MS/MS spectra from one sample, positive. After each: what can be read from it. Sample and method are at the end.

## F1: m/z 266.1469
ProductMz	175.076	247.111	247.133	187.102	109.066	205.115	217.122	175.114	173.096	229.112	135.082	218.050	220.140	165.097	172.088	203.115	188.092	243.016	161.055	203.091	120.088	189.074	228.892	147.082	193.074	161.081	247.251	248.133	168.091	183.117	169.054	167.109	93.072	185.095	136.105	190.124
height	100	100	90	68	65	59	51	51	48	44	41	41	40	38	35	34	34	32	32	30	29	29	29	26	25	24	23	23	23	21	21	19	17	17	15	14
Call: Precursor loses CH2O2 to 220.140, C6H10O4 to 120.088. Low-mass fragments fit 93.072 C7H9+. No confident formula. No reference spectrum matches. tR 2.1 min.

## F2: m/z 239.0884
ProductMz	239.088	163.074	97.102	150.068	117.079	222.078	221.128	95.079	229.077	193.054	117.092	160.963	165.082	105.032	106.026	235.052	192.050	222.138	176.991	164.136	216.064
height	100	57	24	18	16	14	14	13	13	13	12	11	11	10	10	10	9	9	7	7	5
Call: Low-mass fragments fit 97.102 C7H13+. Tentative formulas, best first: C12H15O5+, score 0.12. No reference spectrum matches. tR 2.2 min.

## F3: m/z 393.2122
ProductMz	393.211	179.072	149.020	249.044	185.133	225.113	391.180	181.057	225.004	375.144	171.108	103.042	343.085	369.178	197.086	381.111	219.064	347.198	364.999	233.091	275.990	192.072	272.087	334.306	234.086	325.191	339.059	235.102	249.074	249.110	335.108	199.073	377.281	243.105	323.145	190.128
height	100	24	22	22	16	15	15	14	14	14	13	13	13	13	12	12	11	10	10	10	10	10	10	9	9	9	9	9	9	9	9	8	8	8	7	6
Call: Ion formula probably C16H34NaO9+. Another ion of the same compound would help confirm this. tR 2.5 min.

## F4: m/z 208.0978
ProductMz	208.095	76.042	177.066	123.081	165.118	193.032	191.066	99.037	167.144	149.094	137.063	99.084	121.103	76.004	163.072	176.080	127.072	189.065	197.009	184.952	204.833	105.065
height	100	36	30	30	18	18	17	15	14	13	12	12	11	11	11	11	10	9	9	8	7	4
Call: Composition C11H14NO3+; not identified further. This scan alone may not settle the call. tR 2.7 min.

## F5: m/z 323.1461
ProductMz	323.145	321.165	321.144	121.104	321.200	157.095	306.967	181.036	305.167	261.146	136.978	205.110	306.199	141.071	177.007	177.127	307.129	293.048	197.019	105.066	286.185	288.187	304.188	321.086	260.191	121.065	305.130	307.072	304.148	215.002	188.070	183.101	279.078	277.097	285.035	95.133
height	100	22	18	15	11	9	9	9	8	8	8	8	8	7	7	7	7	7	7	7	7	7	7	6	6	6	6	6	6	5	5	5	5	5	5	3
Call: Ion formula probably C15H24NaO6+. This spectrum alone may not be enough to confirm it. tR 3.5 min.

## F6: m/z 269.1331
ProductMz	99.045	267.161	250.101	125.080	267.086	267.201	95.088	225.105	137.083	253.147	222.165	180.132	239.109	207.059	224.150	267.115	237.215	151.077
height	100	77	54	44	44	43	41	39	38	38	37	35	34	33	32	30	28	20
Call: Composition C12H22NaO5+; not identified further. Another ion of the same compound would help confirm this. tR 3.5 min.

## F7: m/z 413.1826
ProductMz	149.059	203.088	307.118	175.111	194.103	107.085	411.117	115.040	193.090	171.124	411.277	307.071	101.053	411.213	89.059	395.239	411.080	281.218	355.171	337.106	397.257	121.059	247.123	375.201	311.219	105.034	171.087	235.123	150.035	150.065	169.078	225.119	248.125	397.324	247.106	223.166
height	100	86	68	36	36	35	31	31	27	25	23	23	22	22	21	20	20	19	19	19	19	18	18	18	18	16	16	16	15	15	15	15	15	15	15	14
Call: Low-mass fragments fit 89.059 C4H9O2+. Commonly read as 89.059 (polyethylene glycol unit), though other structures fit. No confident formula. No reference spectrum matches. tR 4.2 min.

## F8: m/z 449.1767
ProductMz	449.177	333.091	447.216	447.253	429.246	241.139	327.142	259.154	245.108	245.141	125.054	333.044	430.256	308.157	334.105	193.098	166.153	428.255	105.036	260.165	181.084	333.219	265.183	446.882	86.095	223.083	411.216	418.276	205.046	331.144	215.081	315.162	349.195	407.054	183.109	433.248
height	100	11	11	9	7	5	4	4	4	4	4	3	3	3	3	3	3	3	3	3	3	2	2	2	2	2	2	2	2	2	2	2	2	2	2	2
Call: Precursor loses C2H8NO4P to 308.157. Low-mass fragments fit 86.095 C5H12N+. Commonly read as 86.095 (leucine or isoleucine immonium), though other structures fit. No confident formula. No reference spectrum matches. tR 4.5 min.

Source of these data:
Source given for the study: environmental samples
MS platform: maXis
Setting: semi-arid steppe facility
Treatment: cadaver decomposition
Method: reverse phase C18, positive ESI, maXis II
Material: soil swab near human cadaver
Dataset: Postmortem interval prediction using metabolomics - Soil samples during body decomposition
